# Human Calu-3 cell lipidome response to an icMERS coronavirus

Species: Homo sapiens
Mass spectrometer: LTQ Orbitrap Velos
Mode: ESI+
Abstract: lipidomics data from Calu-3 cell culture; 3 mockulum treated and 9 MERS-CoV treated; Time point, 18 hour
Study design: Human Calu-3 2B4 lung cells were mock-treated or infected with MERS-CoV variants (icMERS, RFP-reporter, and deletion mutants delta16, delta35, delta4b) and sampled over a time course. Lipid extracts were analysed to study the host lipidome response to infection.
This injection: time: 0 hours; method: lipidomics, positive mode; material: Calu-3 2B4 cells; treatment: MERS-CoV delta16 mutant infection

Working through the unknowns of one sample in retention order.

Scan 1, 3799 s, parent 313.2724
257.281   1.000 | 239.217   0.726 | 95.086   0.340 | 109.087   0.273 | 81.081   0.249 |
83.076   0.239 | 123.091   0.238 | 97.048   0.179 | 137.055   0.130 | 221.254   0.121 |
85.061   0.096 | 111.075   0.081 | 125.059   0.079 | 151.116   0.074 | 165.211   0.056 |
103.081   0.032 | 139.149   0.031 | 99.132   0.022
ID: Tentative composition C19H37O3+. This scan alone may not settle the call. Much of the strong signal is not assigned to this ion.

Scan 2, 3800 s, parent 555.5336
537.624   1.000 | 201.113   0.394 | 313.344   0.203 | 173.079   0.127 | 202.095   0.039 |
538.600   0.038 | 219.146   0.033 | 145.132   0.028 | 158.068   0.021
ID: Tentative composition C35H71O4+. This scan alone may not settle the call.

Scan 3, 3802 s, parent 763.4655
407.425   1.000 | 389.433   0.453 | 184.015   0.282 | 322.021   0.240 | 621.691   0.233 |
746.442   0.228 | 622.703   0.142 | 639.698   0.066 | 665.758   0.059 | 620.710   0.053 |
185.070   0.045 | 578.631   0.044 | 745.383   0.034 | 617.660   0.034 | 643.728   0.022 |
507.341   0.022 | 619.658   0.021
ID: Tentative composition C48H63N2O6+.

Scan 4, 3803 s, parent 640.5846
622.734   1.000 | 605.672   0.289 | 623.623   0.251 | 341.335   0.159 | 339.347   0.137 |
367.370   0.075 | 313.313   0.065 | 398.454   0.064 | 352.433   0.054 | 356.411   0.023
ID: Tentative composition C39H78NO5+. This scan alone may not settle the call. Much of the strong signal is not assigned to this ion.

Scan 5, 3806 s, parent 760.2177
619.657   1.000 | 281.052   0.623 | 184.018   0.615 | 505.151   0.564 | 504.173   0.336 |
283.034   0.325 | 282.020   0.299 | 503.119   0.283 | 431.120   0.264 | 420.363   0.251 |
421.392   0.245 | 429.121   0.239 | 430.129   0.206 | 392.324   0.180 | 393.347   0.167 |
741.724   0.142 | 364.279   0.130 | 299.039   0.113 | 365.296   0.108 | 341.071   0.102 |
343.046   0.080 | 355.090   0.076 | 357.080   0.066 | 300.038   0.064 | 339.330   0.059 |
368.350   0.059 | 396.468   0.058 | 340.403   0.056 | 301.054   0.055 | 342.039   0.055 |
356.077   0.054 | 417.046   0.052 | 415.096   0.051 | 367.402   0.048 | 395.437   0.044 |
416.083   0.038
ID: Reads as siloxane background ion. This scan alone may not settle the call.

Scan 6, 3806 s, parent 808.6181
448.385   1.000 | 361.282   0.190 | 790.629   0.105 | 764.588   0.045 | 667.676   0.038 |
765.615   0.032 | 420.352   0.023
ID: The ion is C47H87NO7P+. Class: Glycerophospholipids. This scan alone may not settle the call.

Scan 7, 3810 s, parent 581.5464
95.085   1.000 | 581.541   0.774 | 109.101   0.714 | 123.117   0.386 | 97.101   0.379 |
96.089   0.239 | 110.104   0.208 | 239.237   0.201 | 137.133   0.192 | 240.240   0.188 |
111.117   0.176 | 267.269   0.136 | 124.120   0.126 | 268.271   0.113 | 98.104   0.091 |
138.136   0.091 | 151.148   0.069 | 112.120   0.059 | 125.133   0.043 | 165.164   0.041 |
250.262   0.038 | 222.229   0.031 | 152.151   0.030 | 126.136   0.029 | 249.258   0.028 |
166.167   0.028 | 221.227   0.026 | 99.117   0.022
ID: Candidate ion formulas, none certain: C37H73O4+ (64% of fragment height). Fragments with one fitting formula: 151.148 C11H19+, 137.133 C10H17+, 123.117 C9H15+, 111.117 C8H15+, 109.101 C8H13+, 97.101 C7H13+, 95.085 C7H11+.

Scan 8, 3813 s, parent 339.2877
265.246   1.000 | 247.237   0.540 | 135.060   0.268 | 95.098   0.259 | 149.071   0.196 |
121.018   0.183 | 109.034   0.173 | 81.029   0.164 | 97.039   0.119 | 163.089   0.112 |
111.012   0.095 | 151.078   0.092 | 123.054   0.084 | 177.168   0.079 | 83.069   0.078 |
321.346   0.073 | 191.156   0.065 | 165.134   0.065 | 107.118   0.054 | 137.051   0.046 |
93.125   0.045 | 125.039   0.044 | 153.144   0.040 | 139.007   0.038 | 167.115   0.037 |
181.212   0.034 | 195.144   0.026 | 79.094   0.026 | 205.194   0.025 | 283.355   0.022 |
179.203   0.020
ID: Tentative composition C21H39O3+. This scan alone may not settle the call. Much of the strong signal is not assigned to this ion.

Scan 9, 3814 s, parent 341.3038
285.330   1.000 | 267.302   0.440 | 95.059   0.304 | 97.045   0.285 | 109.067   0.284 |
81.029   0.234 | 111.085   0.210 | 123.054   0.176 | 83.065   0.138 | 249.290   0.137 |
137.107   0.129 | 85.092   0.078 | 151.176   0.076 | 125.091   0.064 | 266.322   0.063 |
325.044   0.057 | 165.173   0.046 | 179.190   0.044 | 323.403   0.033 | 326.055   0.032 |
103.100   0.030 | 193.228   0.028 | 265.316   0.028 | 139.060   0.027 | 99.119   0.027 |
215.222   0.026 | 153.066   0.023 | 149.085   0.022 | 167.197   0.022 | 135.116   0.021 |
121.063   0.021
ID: Tentative composition C21H41O3+. This scan alone may not settle the call. Much of the strong signal is not assigned to this ion.

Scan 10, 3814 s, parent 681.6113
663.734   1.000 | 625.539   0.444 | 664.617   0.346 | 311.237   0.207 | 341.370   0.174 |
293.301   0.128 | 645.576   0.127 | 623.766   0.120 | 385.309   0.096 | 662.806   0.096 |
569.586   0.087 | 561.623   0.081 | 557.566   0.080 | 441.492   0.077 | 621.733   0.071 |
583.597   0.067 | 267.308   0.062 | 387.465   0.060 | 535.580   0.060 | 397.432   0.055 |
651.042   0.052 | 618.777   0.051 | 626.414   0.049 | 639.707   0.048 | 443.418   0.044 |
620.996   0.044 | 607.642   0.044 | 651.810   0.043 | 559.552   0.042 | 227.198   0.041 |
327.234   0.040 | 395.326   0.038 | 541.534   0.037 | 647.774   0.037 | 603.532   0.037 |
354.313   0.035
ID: Reads as inorganic or metal-containing ion.

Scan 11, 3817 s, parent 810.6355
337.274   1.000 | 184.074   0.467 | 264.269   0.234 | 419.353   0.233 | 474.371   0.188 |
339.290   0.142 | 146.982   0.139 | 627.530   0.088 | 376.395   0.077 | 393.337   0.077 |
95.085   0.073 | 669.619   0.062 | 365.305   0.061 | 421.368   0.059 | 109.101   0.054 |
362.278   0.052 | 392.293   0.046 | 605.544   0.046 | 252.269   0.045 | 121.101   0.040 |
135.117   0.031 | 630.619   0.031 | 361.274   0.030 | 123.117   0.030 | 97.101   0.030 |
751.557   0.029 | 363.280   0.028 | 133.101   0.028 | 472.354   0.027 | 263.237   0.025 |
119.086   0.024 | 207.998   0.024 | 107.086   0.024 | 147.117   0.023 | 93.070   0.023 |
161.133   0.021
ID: Tentative composition C47H89NO7P+.
Peak assignments: 669.619: C45H81O3+ | 474.371: C26H53NO4P+ | 421.368: C27H49O3+ | 419.353: C27H47O3+ | 393.337: C25H45O3+ | 392.293: C20H43NO4P+ | 376.395: C26H50N+ | 365.305: C23H41O3+ | 339.290: C21H39O3+ | 337.274: C21H37O3+ | 264.269: C18H34N+ | 252.269: C17H34N+ | 184.074: C5H15NO4P+ | 121.101: C9H13+ | 109.101: C8H13+ | 95.085: C7H11+

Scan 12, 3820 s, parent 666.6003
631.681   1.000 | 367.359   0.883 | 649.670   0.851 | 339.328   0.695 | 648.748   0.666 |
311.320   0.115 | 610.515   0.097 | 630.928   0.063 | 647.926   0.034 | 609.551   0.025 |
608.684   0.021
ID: Reads as inorganic or metal-containing ion.

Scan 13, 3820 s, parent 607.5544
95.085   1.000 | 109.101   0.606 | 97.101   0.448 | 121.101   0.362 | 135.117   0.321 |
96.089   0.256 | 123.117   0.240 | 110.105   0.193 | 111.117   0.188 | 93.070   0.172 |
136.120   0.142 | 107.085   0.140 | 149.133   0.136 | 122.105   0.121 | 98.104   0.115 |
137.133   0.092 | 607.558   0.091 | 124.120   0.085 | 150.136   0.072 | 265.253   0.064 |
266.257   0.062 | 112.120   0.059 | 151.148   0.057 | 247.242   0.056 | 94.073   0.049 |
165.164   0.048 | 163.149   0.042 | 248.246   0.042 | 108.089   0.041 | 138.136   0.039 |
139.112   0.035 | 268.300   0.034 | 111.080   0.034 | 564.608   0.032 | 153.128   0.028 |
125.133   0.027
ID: Tentative composition C39H73O4+.

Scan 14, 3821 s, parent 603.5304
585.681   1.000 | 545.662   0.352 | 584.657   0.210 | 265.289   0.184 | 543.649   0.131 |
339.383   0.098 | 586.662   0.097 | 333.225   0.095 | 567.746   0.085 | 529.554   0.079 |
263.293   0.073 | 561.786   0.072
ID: Reads as inorganic or metal-containing ion.

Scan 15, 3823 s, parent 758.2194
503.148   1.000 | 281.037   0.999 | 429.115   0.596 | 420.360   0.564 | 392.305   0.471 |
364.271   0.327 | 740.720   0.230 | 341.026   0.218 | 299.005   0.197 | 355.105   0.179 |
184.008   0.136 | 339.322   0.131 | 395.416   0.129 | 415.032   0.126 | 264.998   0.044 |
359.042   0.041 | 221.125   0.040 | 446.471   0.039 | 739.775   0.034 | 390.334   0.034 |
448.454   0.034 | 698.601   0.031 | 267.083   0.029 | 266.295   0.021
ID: Reads as siloxane background ion. This scan alone may not settle the call.

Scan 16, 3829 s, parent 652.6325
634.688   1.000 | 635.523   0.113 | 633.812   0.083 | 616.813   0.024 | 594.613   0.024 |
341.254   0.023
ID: Reads as inorganic or metal-containing ion.
